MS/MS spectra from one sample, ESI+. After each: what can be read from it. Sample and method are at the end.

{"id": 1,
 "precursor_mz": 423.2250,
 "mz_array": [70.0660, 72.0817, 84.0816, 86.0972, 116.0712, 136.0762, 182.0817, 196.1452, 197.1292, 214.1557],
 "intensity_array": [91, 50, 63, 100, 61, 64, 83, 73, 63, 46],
 "label": ["C4H8N+", "C4H10N+", "C5H10N+", "C5H12N+", "C5H10NO2+", "C8H10NO+", "C9H12NO3+", "C10H18N3O+", "C10H17N2O2+", "C10H20N3O2+"]}
-> [M+H]+ of C20H30N4O6; a weak lead is Gln-Leu-Tyr, CC(C)CC(NC(=O)C(N)CCC(N)=O)C(=O)NC(Cc1ccc(O)cc1)C(=O)O or something close to it. Class: Polypeptides. Confidence 0.52. Elutes at 8.6 min.

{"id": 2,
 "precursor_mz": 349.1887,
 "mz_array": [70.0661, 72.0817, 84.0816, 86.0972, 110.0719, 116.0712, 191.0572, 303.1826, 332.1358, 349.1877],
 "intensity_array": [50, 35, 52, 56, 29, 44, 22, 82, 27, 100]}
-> Tentative formulas, best first: C17H25N4O4+, score 0.27. Small ions: 116.0712 C5H10NO2+, 86.0972 C5H12N+, 84.0816 C5H10N+, 72.0817 C4H10N+, 70.0661 C4H8N+. Elutes at 8.6 min.

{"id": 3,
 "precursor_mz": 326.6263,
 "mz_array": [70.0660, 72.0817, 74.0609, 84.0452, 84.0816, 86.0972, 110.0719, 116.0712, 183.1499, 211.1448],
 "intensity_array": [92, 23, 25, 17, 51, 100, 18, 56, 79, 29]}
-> Small ions: 116.0712 C5H10NO2+, 86.0972 C5H12N+, 84.0816 C5H10N+, 84.0452 C4H6NO+, 74.0609 C3H8NO+, 72.0817 C4H10N+, 70.0660 C4H8N+. Elutes at 8.5 min.

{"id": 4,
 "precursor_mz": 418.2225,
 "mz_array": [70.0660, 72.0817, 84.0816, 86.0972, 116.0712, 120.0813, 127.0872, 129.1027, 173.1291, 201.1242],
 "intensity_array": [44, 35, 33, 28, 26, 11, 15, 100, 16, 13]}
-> Small ions: 120.0813 C8H10N+, 116.0712 C5H10NO2+, 86.0972 C5H12N+, 84.0816 C5H10N+, 72.0817 C4H10N+, 70.0660 C4H8N+. Elutes at 8.6 min.

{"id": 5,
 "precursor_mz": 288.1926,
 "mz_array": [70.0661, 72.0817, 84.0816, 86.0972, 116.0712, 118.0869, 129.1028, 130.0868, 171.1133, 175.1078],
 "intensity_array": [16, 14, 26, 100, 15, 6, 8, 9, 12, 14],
 "label": ["C4H8N+", "C4H10N+", "C5H10N+", "C5H12N+", "C5H10NO2+", "C5H12NO2+", "C6H13N2O+", "C6H12NO2+", "C8H15N2O2+", "C7H15N2O3+"]}
-> [M+H]+ of C13H25N3O4; a weak lead is Ile-Gly-Val, CCC(C)C(N)C(=O)NCC(=O)NC(C(=O)O)C(C)C or something close to it. Confidence 0.53. Elutes at 8.4 min.
Possible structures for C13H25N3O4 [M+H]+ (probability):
- Ile-Gly-Val, CCC(C)C(N)C(=O)NCC(=O)NC(C(=O)O)C(C)C (53%)
- Leu-Gly-Val, CC(C)CC(N)C(=O)NCC(=O)NC(C(=O)O)C(C)C (6%)
- not listed (41%)

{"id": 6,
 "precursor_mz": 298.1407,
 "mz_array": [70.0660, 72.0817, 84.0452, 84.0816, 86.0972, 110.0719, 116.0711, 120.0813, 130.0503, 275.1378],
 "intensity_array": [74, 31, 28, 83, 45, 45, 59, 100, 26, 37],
 "label": ["C4H8N+", "C4H10N+", "C4H6NO+", "C5H10N+", "C5H12N+", "C5H8N3+", "C5H10NO2+", "C8H10N+", "C5H8NO3+", ""]}
-> [M+NH4]+ of C13H16N2O5; a weak lead is Asp-Phe, NC(CC(=O)O)C(=O)NC(Cc1ccccc1)C(=O)O or something close to it. Class: Carboxylic acids and derivatives. Confidence 0.56. Elutes at 8.3 min.
Possible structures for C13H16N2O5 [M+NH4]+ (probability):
- Asp-Phe, NC(CC(=O)O)C(=O)NC(Cc1ccccc1)C(=O)O (35%)
- H-phe-asp-oh, NC(Cc1ccccc1)C(=O)NC(CC(=O)O)C(=O)O (4%)
- not listed (61%)

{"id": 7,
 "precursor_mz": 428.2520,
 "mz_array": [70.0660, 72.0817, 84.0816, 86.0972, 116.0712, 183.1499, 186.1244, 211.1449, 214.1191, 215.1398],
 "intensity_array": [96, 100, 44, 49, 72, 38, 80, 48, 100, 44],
 "label": ["C4H8N+", "C4H10N+", "C5H10N+", "C5H12N+", "C5H10NO2+", "C10H19N2O+", "C8H16N3O2+", "C11H19N2O2+", "C9H16N3O3+", "C10H19N2O3+"]}
-> C19H34N5O6+; most likely C19H33N5O6 as [M+H]+. No structure assigned. Class: Carboxylic acids and derivatives. Confidence 0.81. Elutes at 8.5 min.

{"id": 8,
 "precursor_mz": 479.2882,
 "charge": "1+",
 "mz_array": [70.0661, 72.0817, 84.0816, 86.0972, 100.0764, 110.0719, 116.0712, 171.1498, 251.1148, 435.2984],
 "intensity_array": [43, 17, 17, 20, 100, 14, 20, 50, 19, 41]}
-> Tentative formulas, best first: C24H39N4O6+, score 0.10. Precursor loses CO2 to 435.2984. Small ions: 116.0712 C5H10NO2+, 100.0764 C5H10NO+, 86.0972 C5H12N+, 84.0816 C5H10N+, 72.0817 C4H10N+, 70.0661 C4H8N+. Elutes at 8.5 min.

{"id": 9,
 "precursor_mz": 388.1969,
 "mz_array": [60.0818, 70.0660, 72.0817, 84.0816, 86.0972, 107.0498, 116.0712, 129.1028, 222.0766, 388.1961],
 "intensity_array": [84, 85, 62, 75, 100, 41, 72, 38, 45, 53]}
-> Small ions: 116.0712 C5H10NO2+, 107.0498 C7H7O+, 86.0972 C5H12N+, 84.0816 C5H10N+, 72.0817 C4H10N+, 70.0660 C4H8N+, 60.0818 C3H10N+. Elutes at 8.6 min.

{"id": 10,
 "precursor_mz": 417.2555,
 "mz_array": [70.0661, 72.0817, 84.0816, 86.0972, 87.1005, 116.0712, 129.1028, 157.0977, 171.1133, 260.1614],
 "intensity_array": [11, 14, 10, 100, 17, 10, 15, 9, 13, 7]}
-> Ion formula probably C18H34N5O6+. What was isolated is the M+1 isotope of that ion. Confidence 0.81. Elutes at 8.4 min.

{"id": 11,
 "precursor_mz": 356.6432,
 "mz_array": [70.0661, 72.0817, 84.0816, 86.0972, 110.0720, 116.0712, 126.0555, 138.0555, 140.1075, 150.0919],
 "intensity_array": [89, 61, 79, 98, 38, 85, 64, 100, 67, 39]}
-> Small ions: 116.0712 C5H10NO2+, 86.0972 C5H12N+, 84.0816 C5H10N+, 72.0817 C4H10N+, 70.0661 C4H8N+. Elutes at 8.5 min.

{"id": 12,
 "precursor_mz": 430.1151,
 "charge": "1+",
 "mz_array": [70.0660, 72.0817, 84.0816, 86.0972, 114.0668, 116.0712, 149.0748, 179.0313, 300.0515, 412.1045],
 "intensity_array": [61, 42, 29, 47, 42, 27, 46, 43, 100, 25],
 "label": ["C4H8N+", "C4H10N+", "C5H10N+", "C5H12N+", "C4H8N3O+", "C5H10NO2+", "", "", "C9H11N5O5P+", "C15H19N5O7P+ (H2O lost)"]}
-> Ion formula probably C15H21N5O8P+. A better scan would help confirm this. Confidence 0.65. Elutes at 8.5 min.

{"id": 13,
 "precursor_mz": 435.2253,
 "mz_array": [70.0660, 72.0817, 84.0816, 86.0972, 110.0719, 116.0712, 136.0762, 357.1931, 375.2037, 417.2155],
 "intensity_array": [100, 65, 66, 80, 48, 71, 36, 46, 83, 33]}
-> Tentative formulas, best first: C21H31N4O6+, score 0.40. Precursor loses H2O to 417.2155, C2H4O2 to 375.2037. Small ions: 116.0712 C5H10NO2+, 86.0972 C5H12N+, 84.0816 C5H10N+, 72.0817 C4H10N+, 70.0660 C4H8N+. Elutes at 8.6 min.

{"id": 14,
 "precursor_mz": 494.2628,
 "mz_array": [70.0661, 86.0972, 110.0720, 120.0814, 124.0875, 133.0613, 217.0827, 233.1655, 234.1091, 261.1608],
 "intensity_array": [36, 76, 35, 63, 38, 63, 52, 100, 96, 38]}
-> Small ions: 124.0875 C6H10N3+, 120.0814 C8H10N+, 86.0972 C5H12N+, 70.0661 C4H8N+. Elutes at 8.6 min.

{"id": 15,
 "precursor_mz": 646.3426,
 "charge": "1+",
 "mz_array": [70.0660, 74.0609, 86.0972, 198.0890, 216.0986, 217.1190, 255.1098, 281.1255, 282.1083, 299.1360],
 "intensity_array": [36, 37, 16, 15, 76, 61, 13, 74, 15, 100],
 "label": ["C4H8N+", "C3H8NO+", "C5H12N+", "C8H12N3O3+", "C8H14N3O4+", "C9H17N2O4+", "", "", "", ""]}
-> Ion formula probably C27H48N7O11+. Confidence 0.58. Elutes at 8.5 min.

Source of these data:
Species: Mus musculus
Instrument: Q-Exactive
Study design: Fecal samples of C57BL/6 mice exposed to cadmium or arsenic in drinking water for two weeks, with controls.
Medium: drinking water
Method: nanoLC Q-Exactive positive DDA
Material: feces
Strain: C57BL/6
Time: 2 weeks exposure
Project: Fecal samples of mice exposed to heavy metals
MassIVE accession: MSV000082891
